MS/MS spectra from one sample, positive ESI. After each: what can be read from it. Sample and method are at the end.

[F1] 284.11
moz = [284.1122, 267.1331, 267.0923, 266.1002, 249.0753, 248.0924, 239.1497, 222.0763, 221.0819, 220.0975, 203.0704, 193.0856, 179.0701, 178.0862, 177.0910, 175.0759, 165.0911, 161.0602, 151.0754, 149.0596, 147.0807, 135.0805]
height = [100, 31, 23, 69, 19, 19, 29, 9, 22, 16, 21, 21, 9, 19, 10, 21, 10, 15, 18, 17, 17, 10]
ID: Formula: undetermined. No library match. Retention time: 1.7 min.

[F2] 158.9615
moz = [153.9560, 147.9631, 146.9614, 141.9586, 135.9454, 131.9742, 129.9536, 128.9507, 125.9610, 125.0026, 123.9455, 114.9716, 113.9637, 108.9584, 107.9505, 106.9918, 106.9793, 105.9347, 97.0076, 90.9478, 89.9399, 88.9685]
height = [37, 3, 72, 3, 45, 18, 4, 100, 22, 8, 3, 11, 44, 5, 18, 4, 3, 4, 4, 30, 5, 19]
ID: Reads as inorganic or metal-containing ion. (p = 0.80). Retention time: 1.7 min.

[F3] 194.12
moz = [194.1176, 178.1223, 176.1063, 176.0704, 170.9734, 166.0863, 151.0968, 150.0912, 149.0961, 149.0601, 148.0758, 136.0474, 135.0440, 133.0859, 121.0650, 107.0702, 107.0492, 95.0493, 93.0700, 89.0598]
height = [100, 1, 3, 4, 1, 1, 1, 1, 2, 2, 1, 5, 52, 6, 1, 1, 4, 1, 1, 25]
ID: Fragments with one fitting formula: 89.0598 C4H9O2+. Formula: undetermined. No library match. Retention time: 1.8 min.

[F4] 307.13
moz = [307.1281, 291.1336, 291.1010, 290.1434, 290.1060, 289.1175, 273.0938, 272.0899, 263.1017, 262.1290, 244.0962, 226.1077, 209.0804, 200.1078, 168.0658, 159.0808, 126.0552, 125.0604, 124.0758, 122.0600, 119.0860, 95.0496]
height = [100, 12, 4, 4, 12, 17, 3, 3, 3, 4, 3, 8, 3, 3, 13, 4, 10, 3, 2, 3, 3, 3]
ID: Fragments with one fitting formula: 168.0658 C8H10NO3+, 126.0552 C6H8NO2+, 125.0604 C7H9O2+, 124.0758 C7H10NO+, 119.0860 C9H11+, 95.0496 C6H7O+. Formula: undetermined. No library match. Retention time: 1.7 min.

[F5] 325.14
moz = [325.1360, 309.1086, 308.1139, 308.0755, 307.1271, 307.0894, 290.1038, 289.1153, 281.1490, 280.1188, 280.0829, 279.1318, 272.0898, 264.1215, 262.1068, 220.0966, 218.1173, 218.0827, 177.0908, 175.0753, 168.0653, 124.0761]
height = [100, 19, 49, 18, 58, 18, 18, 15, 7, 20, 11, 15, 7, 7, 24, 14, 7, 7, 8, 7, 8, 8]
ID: Fragments with one fitting formula: 124.0761 C7H10NO+. Formula: undetermined. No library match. Retention time: 1.8 min.

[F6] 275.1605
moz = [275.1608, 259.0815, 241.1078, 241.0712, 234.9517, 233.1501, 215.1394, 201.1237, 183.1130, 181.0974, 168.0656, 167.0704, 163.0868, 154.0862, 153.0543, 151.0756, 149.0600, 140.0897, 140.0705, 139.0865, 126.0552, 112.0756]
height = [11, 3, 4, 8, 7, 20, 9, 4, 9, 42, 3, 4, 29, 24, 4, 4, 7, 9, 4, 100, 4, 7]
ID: Fragments with one fitting formula: 139.0865 C7H11N2O+. Formula: undetermined. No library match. Retention time: 1.8 min.

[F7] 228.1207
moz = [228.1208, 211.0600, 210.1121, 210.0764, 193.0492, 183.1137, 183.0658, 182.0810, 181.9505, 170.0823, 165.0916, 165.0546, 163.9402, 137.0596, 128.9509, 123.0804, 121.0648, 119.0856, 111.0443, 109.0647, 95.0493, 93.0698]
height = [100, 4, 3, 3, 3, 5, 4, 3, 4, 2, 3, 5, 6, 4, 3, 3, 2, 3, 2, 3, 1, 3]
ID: Reads as inorganic or metal-containing ion. This scan alone may not settle the call. (p = 0.78). Retention time: 1.8 min.

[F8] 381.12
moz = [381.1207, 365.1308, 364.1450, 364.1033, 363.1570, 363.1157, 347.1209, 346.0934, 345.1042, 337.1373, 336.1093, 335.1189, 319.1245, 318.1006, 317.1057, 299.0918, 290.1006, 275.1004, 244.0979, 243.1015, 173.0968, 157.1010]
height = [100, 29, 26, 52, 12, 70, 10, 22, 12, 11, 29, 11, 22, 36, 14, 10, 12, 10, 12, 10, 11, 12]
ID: Fragments with one fitting formula: 157.1010 C12H13+. Formula: undetermined. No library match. Retention time: 1.7 min.

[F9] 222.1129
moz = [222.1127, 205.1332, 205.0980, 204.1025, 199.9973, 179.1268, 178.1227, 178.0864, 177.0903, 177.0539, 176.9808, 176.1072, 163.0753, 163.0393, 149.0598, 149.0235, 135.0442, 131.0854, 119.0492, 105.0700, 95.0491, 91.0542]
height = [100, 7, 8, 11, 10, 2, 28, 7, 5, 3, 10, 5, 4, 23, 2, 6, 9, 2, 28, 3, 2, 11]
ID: Fragments with one fitting formula: 131.0854 C10H11+, 105.0700 C8H9+, 95.0491 C6H7O+, 91.0542 C7H7+. Formula: undetermined. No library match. Retention time: 1.7 min.

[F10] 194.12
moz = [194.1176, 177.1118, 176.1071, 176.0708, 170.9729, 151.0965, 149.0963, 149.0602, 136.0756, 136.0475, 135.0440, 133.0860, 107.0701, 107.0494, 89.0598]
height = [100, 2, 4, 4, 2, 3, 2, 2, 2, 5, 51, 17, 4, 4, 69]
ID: Fragments with one fitting formula: 89.0598 C4H9O2+. Formula: undetermined. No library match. Retention time: 1.7 min.

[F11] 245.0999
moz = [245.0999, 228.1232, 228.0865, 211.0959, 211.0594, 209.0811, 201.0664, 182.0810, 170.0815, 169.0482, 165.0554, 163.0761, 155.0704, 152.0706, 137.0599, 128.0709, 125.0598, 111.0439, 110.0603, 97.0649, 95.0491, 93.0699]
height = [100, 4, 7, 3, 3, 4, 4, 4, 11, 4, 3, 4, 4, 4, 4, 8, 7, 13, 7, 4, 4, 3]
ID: Fragments with one fitting formula: 170.0815 C8H12NO3+, 152.0706 C8H10NO2+, 128.0709 C6H10NO2+, 110.0603 C6H8NO+, 95.0491 C6H7O+, 93.0699 C7H9+. Formula: undetermined. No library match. Retention time: 1.8 min.

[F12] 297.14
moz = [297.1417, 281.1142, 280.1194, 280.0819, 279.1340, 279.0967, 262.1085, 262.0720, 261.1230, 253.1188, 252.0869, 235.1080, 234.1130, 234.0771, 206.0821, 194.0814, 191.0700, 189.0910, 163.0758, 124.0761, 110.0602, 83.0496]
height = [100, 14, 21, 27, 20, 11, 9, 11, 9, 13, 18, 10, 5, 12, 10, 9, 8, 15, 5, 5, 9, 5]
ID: Fragments with one fitting formula: 124.0761 C7H10NO+, 110.0602 C6H8NO+, 83.0496 C5H7O+. Formula: undetermined. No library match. Retention time: 1.7 min.

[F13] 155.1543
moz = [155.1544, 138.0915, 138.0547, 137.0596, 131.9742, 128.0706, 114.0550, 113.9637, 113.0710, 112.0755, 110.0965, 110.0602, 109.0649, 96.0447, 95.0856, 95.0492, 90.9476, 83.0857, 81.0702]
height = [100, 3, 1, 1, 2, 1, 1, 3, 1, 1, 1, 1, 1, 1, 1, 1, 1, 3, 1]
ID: Fragments with one fitting formula: 110.0965 C7H12N+, 95.0856 C7H11+, 83.0857 C6H11+, 81.0702 C6H9+. Formula: undetermined. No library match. Retention time: 1.7 min.

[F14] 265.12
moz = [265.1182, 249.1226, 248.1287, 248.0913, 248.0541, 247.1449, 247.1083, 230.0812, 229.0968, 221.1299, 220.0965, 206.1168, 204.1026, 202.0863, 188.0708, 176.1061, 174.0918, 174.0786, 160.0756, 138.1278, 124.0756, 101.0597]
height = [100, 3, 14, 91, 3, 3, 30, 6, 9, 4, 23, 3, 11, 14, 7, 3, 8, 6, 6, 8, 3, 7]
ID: Reads as calcium adduct ion (CaC10H22N2O2Na+). (p = 0.61). Retention time: 1.8 min.

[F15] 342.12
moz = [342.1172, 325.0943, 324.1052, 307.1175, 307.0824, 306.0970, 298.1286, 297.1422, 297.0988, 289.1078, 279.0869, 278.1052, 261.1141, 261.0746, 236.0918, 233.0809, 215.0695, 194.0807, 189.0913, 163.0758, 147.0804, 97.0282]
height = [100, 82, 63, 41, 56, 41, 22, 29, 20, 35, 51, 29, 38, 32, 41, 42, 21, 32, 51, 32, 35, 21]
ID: Formula: undetermined. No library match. Retention time: 1.8 min.

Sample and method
Source given for the study: environmental samples
MS platform: Q Exactive
Preparation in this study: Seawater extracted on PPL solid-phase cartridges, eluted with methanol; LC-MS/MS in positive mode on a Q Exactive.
Material: seawater dissolved organic matter
Method: positive mode
Extract: PPL solid-phase extraction
Title: Marine DOM Hawaii K-Bay Survey
Accession: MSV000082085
